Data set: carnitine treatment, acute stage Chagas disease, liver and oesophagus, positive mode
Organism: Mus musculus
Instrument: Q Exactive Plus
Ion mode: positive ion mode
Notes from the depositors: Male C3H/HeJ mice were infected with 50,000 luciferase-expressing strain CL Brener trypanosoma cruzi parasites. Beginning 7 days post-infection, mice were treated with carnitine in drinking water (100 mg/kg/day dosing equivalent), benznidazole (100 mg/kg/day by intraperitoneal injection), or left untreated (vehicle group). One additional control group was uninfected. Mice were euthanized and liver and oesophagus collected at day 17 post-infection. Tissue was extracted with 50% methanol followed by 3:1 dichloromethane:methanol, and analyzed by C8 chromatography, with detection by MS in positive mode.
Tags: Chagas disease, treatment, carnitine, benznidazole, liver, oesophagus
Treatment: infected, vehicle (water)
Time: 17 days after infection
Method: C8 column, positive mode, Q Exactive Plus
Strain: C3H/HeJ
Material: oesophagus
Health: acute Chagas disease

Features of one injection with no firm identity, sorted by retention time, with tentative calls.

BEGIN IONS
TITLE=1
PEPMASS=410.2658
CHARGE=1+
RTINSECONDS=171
55.0550 16 C4H7+
56.0502 9 C3H6N+
57.0705 8 C4H9+
58.0658 8 C3H8N+
67.0548 17 C5H7+
69.0704 15 C5H9+
70.0657 7 C4H8N+
72.0813 10 C4H10N+
81.0704 13 C6H9+
83.0860 10 C6H11+
84.0812 78 C5H10N+
85.0289 8 C4H5O2+
91.0544 7 C7H7+
93.0702 7 C7H9+
95.0858 12 C7H11+
98.9846 10 H4O4P+
105.0700 7 C8H9+
109.1015 7 C8H13+
130.0865 8 C6H12NO2+
155.0101 10 C3H8O5P+
238.2524 100 C16H32N+
239.2558 18
256.2630 50 C16H34NO+
257.2661 10
392.2551 37 C19H39NO5P+
393.2608 7
408.3073 11
410.2657 70 precursor
END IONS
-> Probably LPE O-14:1, C19H40NO6P, as [M+H]+. (p = 0.86)

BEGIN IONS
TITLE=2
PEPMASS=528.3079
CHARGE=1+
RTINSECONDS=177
55.0550 19 C4H7+
57.0343 25 C3H5O+
57.0705 16 C4H9+
62.0607 20 C2H8NO+
67.0548 59 C5H7+
69.0704 25 C5H9+
79.0547 47 C6H7+
81.0704 52 C6H9+
84.0448 13 C4H6NO+
86.0969 19 C5H12N+
88.0397 28 C3H6NO2+
91.0546 54 C7H7+
93.0702 41 C7H9+
95.0859 38 C7H11+
98.9846 20 H4O4P+
101.0713 14
103.0393 26 C4H7O3+
104.1073 25 C5H14NO+
105.0702 30 C8H9+
106.0501 13 C3H8NO3+
107.0857 16 C8H11+
119.0857 20 C9H11+
121.1014 13 C9H13+
133.1012 14 C10H13+
341.3050 26 C21H41O3+
387.2886 75 C25H39O3+
388.2917 24
389.3060 100 C25H41O3+
END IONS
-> The ion is C27H47NO7P+. Likely class: Glycerophospholipids. This scan alone may not settle the call. (p = 0.97)

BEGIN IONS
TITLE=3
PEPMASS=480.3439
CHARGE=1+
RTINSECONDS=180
55.0550 12 C4H7+
57.0343 10 C3H5O+
57.0706 21 C4H9+
60.0816 13 C3H10N+
62.0607 20 C2H8NO+
67.0548 9 C5H7+
69.0705 15 C5H9+
71.0735 6
71.0861 15 C5H11+
81.0705 13 C6H9+
83.0860 12 C6H11+
85.1016 9 C6H13+
86.0969 67 C5H12N+
95.0859 13 C7H11+
97.1017 8 C7H13+
98.9845 10 H4O4P+
104.1073 99 C5H14NO+
109.1013 7 C8H13+
124.9999 44 C2H6O4P+
126.0220 6
181.0259 8 C5H10O5P+
184.0733 30 C5H15NO4P+
240.0989 7 C8H19NO5P+
308.2946 10 C20H38NO+
339.2888 64 C21H39O3+
340.2924 14
341.3043 100 C21H41O3+
480.3451 60 precursor
END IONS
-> Probably LPC O-16:1, C24H50NO6P, as [M+H]+. (p = 0.76)

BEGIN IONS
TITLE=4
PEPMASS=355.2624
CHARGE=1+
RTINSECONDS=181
55.0550 19 C4H7+
57.0706 16 C4H9+
67.0548 18 C5H7+
69.0705 16 C5H9+
71.0861 8 C5H11+
79.0548 12 C6H7+
81.0703 26 C6H9+
83.0860 15 C6H11+
85.0288 100 C4H5O2+
93.0702 16 C7H9+
95.0859 24 C7H11+
97.1015 12 C7H13+
105.0701 15 C8H9+
107.0857 15 C8H11+
109.1014 12 C8H13+
119.0857 13 C9H11+
121.1011 9 C9H13+
131.0857 8 C10H11+
133.1013 11 C10H13+
145.1010 11 C11H13+
147.1166 8 C11H15+
159.1172 11 C12H15+
199.1481 8 C15H19+
213.1637 8 C16H21+
338.3411 76
339.3446 9
353.3355 37
355.2624 87 precursor
END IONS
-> Ion C24H35O2+, likely [M+H-2H2O]+ of C24H38O4; structure open. (p = 0.82).
Candidates for C24H38O4 [M+H-2H2O]+, with the chance of each: Apocholic acid, CC(CCC(=O)O)C1CCC2=C3CCC4CC(O)CCC4(C)C3CC(O)C21C, p=0.44; 7alpha,12alpha-Dihydroxy-5beta-chol-3-en-24-oic Acid, CC(CCC(=O)O)C1CCC2C3C(O)CC4C=CCCC4(C)C3CC(O)C12C, p=0.06; not listed, p=0.50

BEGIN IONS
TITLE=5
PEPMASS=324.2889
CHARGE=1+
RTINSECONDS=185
55.0549 6 C4H7+
62.0607 100 C2H8NO+
63.0640 2
67.0548 15 C5H7+
69.0704 6 C5H9+
71.0861 3
79.0547 4 C6H7+
81.0703 15 C6H9+
83.0859 3
91.0546 3
93.0703 4 C7H9+
95.0858 11 C7H11+
97.1015 2
107.0859 3
109.1013 4 C8H13+
293.2104 15
294.2142 2
306.2775 3
307.2626 3
324.2889 21 precursor
END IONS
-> A weak lead: NAE 18:2, C20H37NO2, [M+H]+. (p = 0.55)

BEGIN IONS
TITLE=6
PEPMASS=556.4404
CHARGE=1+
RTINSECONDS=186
55.0549 4 C4H7+
57.0706 43 C4H9+
67.0548 6 C5H7+
69.0705 5 C5H9+
71.0861 33 C5H11+
73.0654 7 C4H9O+
81.0702 6 C6H9+
83.0858 5 C6H11+
85.1016 20 C6H13+
87.0444 5 C4H7O2+
89.0601 100 C4H9O2+
91.0546 4 C7H7+
95.0859 6 C7H11+
97.1015 5 C7H13+
98.9845 24
104.1074 4
117.0913 4 C6H13O2+
133.0859 52 C6H13O3+
155.0102 28
177.1118 23 C8H17O4+
184.0728 4
221.1383 6 C10H21O5+
257.2469 11 C16H33O2+
301.2723 5
313.2728 15
371.2263 10
385.2729 5
539.4154 14 C28H59O9+
END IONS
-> Tentatively Octaethylene glycol monododecyl ether, CCCCCCCCCCCCOCCOCCOCCOCCOCCOCCOCCOCCO or a related isomer (C28H58O9, [M+NH4]+). (p = 0.52).
Candidates for C28H58O9 [M+NH4]+, with the chance of each: Octaethylene glycol monododecyl ether, CCCCCCCCCCCCOCCOCCOCCOCCOCCOCCOCCOCCO, p=0.43; not listed, p=0.57

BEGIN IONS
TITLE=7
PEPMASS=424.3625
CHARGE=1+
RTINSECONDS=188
55.0549 9 C4H7+
57.0341 8 C3H5O+
57.0706 62 C4H9+
60.0815 10
67.0548 10 C5H7+
69.0704 12 C5H9+
71.0861 40 C5H11+
81.0703 17 C6H9+
83.0860 10 C6H11+
85.0288 74 C4H5O2+
85.1016 23 C6H13+
89.0600 100
93.0702 9 C7H9+
95.0858 20 C7H11+
97.1014 8 C7H13+
98.9845 32
107.0857 7 C8H11+
109.1014 12 C8H13+
113.0000 7
121.1014 8 C9H13+
133.0858 52
155.0101 31
157.0149 7
169.0260 6
177.1125 12
239.1484 27 C10H23O6+
407.3360 44 C22H47O6+
408.3387 10
END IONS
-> Tentatively Laureth-5, CCCCCCCCCCCCOCCOCCOCCOCCOCCO or a related isomer (C22H46O6, [M+NH4]+). (p = 0.65).
Candidates for C22H46O6 [M+NH4]+, with the chance of each: Laureth-5, CCCCCCCCCCCCOCCOCCOCCOCCOCCO, p=0.65; not listed, p=0.35

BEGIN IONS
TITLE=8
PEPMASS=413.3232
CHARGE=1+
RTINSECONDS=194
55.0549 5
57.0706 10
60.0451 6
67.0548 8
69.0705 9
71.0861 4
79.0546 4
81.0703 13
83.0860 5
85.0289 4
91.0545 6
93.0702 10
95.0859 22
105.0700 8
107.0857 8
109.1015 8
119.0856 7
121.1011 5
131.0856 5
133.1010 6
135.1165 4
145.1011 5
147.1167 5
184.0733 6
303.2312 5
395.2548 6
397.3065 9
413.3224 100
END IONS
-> Small ions: 147.1167 C11H15+, 145.1011 C11H13+, 135.1165 C10H15+, 133.1010 C10H13+, 131.0856 C10H11+, 121.1011 C9H13+, 119.0856 C9H11+, 109.1015 C8H13+, 107.0857 C8H11+, 105.0700 C8H9+, 95.0859 C7H11+, 93.0702 C7H9+, 91.0545 C7H7+, 85.0289 C4H5O2+, 83.0860 C6H11+, 81.0703 C6H9+, 79.0546 C6H7+, 71.0861 C5H11+, 69.0705 C5H9+, 67.0548 C5H7+, 60.0451 C2H6NO+, 57.0706 C4H9+, 55.0549 C4H7+. Commonly read as 91.0545 (benzyl or tropylium), though other structures fit. No formula scored well. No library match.

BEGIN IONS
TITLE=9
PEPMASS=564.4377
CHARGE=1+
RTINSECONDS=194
60.0814 12 C3H10N+
71.0735 5
86.0968 32 C5H12N+
98.9844 4
104.1072 100 C5H14NO+
105.1105 4
124.9998 19 C2H6O4P+
184.0732 32 C5H15NO4P+
564.4378 20 precursor
END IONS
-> Ion C30H63NO6P+, likely [M+H]+ of C30H62NO6P; structure open. (p = 0.94)

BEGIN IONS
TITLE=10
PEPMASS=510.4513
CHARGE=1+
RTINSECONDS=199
55.0550 15 C4H7+
57.0342 11 C3H5O+
57.0706 11 C4H9+
60.0815 20 C3H10N+
62.0608 6 C2H8NO+
67.0548 32 C5H7+
69.0705 20 C5H9+
79.0547 9 C6H7+
81.0704 30 C6H9+
83.0860 10 C6H11+
85.0289 100 C4H5O2+
86.0969 20 C5H12N+
88.0397 34 C3H6NO2+
93.0703 8 C7H9+
95.0859 27 C7H11+
97.1014 6 C7H13+
98.9845 39
104.1073 58 C5H14NO+
105.1105 6
107.0857 6 C8H11+
109.1014 11 C8H13+
124.9998 14
155.0103 23
184.0733 29 C9H12O4+•
337.2730 69 C21H37O3+
338.2734 14
339.2853 8
510.4519 47 precursor
END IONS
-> Ion formula probably C31H60NO4+. This scan alone may not settle the call. (p = 0.86)

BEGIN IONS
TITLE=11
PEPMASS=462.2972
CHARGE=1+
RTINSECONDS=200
55.0550 49 C4H7+
57.0706 24 C4H9+
67.0548 58 C5H7+
69.0704 36 C5H9+
70.0657 20 C4H8N+
72.0449 21 C3H6NO+
81.0704 54 C6H9+
83.0860 23 C6H11+
84.0812 65 C5H10N+
86.0968 19 C5H12N+
93.0702 27 C7H9+
95.0858 52 C7H11+
98.9845 53 H4O4P+
107.0859 22 C8H11+
109.1013 22 C8H13+
112.9998 30 CH6O4P+
125.0000 23 C2H6O4P+
126.0220 46
155.0103 36 C3H8O5P+
169.0258 33 C4H10O5P+
184.0734 37 C5H15NO4P+
292.2995 80 C20H38N+
294.3149 100 C20H40N+
310.3099 71 C20H40NO+
312.3252 56 C20H42NO+
337.2760 23 C21H37O3+
446.3026 43
448.3174 44
END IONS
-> A weak lead: LPE 18:1, C23H46NO7P, [M+H-H2O]+. (p = 0.52)

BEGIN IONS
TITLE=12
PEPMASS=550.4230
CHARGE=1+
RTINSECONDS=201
55.0549 20 C4H7+
57.0706 33 C4H9+
60.0815 11 C3H10N+
62.0607 90 C2H8NO+
67.0547 20 C5H7+
69.0705 32 C5H9+
71.0861 20 C5H11+
75.0445 16 C3H7O2+
79.0548 8 C6H7+
81.0704 19 C6H9+
83.0860 23 C6H11+
85.1016 10 C6H13+
86.0969 48 C5H12N+
95.0859 18 C7H11+
97.1015 26 C7H13+
98.9846 56 H4O4P+
104.1072 96 C5H14NO+
109.1013 10 C8H13+
111.1167 10 C8H15+
124.9997 31 C2H6O4P+
155.0102 17 C3H8O5P+
173.0209 23 C3H10O6P+
184.0732 100 C5H15NO4P+
377.3969 15
395.4076 12
411.3830 22 C26H51O3+
507.3797 24 C27H56O6P+
532.4028 8
END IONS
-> A weak lead: LPE O-24:1, C29H60NO6P, [M+H]+. (p = 0.62)

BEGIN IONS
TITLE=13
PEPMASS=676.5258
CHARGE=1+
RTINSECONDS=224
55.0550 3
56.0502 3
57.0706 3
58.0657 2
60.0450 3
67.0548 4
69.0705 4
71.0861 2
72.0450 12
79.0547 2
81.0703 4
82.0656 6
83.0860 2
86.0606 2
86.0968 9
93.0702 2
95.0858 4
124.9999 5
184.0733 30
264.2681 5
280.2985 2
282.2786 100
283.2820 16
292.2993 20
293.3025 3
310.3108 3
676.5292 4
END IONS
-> Ranked ion formulas (unconfirmed): C37H75NO7P+, score 0.80. Top candidate: [M+H]+ of C37H74NO7P. If C37H75NO7P+: fragment formulas: 292.2993 C20H38N+, 282.2786 C18H36NO+, 264.2681 C18H34N+, 184.0733 C5H15NO4P+, 124.9999 C2H6O4P+, 86.0968 C5H12N+, 82.0656 C5H8N+, 81.0703 C6H9+, 72.0450 C3H6NO+. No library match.

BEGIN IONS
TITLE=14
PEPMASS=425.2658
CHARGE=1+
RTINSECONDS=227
55.0550 5 C4H7+
57.0342 9 C3H5O+
57.0706 30 C4H9+
67.0548 10 C5H7+
69.0704 9 C5H9+
71.0862 18 C5H11+
81.0703 12 C6H9+
83.0861 6 C6H11+
85.0287 10 C4H5O2+
85.1016 10 C6H13+
86.0968 4
93.0701 2
95.0859 13 C7H11+
97.1015 2
107.0856 2
109.1015 7 C8H13+
113.0000 79 CH6O4P+
123.1171 4
125.0000 4 C2H6O4P+
169.0259 100 C4H10O5P+
170.0292 5
184.0734 16 C9H12O4+•
187.0366 4 C4H12O6P+
292.2995 4
313.2729 37 C19H37O3+
314.2766 9
407.2539 4
END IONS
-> Tentatively CCCCCCCCCCCCCCCC(=O)OCC(O)COP(=O)(O)OC or a related isomer (C20H41O7P, [M+H]+). Likely class: Glycerophospholipids. (p = 0.67).
Candidates for C20H41O7P [M+H]+, with the chance of each: CCCCCCCCCCCCCCCC(=O)OCC(O)COP(=O)(O)OC, p=0.67; CCCCCCCCCCCCCCCC(=O)OC(CO)COP(=O)(O)OC (in silico), p=0.03; not listed, p=0.30

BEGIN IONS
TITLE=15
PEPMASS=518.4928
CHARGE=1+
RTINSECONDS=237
55.0549 5 C4H7+
56.0502 5 C3H6N+
57.0706 2
67.0548 6 C5H7+
69.0704 3
79.0547 4 C6H7+
81.0703 6 C6H9+
82.0656 22 C5H8N+
83.0859 2
93.0703 4
94.0654 2
95.0734 2
95.0858 5 C7H11+
96.0810 5 C6H10N+
107.0856 2
250.2523 8 C17H32N+
262.2523 100 C18H32N+
263.2557 17
264.2680 9 C18H34N+
280.2627 10
500.4832 2
518.4926 10 precursor
END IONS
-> A weak lead: Cer 34:2;O2, C34H65NO3, [M+H-H2O]+. (p = 0.60)

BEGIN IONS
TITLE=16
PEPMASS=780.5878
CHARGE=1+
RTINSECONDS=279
55.0549 7 C4H7+
57.0342 5 C3H5O+
57.0706 12 C4H9+
60.0814 6 C3H10N+
67.0548 17 C5H7+
69.0704 7 C5H9+
71.0860 9 C5H11+
79.0547 11 C6H7+
81.0704 15 C6H9+
83.0860 4
85.1016 4 C6H13+
86.0968 30 C5H12N+
91.0546 14 C7H7+
93.0702 11 C7H9+
95.0858 11 C7H11+
98.9845 4 H4O4P+
105.0701 6 C8H9+
107.0857 6 C8H11+
119.0856 5 C9H11+
121.1013 4
124.9999 18 C2H6O4P+
146.9816 6
184.0732 100 C5H15NO4P+
361.2729 16 C23H37O3+
389.3039 24 C25H41O3+
390.3072 7
392.2916 9 C20H43NO4P+
641.5851 7 C43H77O3+
END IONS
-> Ion C45H83NO7P+, likely [M+H]+ of C45H82NO7P; structure open. Likely class: Glycerophospholipids. (p = 0.78)

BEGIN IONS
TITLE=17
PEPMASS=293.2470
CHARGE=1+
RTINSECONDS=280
55.0549 15 C4H7+
58.0658 4
59.0498 10 C3H7O+
67.0548 82 C5H7+
69.0704 17 C5H9+
71.0568 9
71.0861 4 C5H11+
79.0546 18 C6H7+
81.0703 100 C6H9+
83.0859 12 C6H11+
91.0546 10 C7H7+
93.0703 21 C7H9+
95.0858 70 C7H11+
97.1017 5 C7H13+
107.0857 13 C8H11+
109.1015 34 C8H13+
119.0856 5 C9H11+
121.1013 13 C9H13+
123.1168 15 C9H15+
131.0855 4 C10H11+
133.1006 10 C10H13+
135.1165 10 C10H15+
137.1324 13 C10H17+
149.1324 5 C11H17+
173.1319 4
261.2206 5 C18H29O+
263.2367 8 C18H31O+
293.2469 27 precursor
END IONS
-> A weak lead: FA 18:3 methyl ester, C19H32O2, [M+H]+. (p = 0.84)

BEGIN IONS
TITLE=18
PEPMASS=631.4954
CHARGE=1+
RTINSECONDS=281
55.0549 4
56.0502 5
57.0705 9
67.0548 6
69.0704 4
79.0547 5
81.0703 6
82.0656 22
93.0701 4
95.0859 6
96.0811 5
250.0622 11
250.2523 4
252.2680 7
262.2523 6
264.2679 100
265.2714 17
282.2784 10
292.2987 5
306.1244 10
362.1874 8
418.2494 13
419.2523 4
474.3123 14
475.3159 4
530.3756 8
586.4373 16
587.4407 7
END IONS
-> Small ions: 96.0811 C6H10N+, 95.0859 C7H11+, 82.0656 C5H8N+, 81.0703 C6H9+, 67.0548 C5H7+, 57.0705 C4H9+, 56.0502 C3H6N+. No formula scored well. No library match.

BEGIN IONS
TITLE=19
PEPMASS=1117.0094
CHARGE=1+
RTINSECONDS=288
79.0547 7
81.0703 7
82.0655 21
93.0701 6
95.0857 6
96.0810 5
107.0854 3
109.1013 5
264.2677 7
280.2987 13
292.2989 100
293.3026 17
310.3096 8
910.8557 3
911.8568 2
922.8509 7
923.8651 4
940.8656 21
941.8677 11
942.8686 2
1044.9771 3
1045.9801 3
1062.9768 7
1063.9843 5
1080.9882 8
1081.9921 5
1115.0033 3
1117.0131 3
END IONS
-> Small ions: 95.0857 C7H11+, 93.0701 C7H9+, 82.0655 C5H8N+, 81.0703 C6H9+, 79.0547 C6H7+. No formula scored well. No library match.
